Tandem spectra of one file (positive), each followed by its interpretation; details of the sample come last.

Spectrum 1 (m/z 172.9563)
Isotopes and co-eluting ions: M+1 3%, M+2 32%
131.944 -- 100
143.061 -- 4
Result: Likely inorganic or metal-containing ion. Estimated probability 0.65. tR 154 s. CE 35.

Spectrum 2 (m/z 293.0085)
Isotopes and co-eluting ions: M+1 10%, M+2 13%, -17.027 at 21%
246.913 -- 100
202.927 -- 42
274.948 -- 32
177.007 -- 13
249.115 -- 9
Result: Likely inorganic or metal-containing ion. Estimated probability 0.80. tR 455 s. CE 35.

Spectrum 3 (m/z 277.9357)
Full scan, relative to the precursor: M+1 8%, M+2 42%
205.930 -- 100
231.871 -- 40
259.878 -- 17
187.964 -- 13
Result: Likely inorganic or metal-containing ion. Estimated probability 0.65. tR 494 s. CE 35.

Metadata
Listed for the study as a whole: Physcomitrium patens, blank sample
Instrument: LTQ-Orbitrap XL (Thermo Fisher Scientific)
Sample metadata: organism: Physcomitrium patens; tissue: gametophore; strain: Gransden; treatment: 18O treatment
Dataset: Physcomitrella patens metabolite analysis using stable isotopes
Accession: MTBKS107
